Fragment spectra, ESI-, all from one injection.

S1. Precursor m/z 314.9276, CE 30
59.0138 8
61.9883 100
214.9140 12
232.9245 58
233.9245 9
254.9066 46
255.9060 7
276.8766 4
Reads as inorganic or metal-containing ion. Eluted at 0.9 min.

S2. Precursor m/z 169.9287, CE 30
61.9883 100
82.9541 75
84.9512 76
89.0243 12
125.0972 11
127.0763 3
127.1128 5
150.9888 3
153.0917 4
No annotation. Eluted at 0.8 min.

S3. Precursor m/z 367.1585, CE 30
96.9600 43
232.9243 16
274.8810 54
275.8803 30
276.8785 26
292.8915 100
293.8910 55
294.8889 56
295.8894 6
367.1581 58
Best ion formula, uncertain: C19H27O5S-. A better scan would help confirm this. Much of the strong signal is not assigned to this ion. The spectrum may be mixed. Eluted at 0.8 min.

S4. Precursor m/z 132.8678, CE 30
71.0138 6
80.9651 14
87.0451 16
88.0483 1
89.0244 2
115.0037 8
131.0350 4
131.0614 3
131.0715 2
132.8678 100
Not annotated. Eluted at 0.8 min.

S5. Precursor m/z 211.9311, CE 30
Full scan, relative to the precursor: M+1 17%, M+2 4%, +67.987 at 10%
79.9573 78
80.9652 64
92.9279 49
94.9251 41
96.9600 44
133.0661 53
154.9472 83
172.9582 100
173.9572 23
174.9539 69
Reads as inorganic or metal-containing ion. Eluted at 0.8 min.

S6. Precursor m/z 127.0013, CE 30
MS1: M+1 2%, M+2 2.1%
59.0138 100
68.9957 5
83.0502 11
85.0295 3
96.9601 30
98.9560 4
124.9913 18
Fragments with one fitting formula: 59.0138 C2H3O2-. Eluted at 0.8 min.

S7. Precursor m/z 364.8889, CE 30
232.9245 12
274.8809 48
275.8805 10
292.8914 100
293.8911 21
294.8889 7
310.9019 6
Reads as inorganic or metal-containing ion. Eluted at 0.8 min.

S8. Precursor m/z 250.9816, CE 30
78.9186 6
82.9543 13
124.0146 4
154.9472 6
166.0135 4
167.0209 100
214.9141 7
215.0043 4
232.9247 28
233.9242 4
Reads as inorganic or metal-containing ion. Eluted at 0.8 min.

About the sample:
Acquired on: Thermo Q Exactive Orbitrap
Study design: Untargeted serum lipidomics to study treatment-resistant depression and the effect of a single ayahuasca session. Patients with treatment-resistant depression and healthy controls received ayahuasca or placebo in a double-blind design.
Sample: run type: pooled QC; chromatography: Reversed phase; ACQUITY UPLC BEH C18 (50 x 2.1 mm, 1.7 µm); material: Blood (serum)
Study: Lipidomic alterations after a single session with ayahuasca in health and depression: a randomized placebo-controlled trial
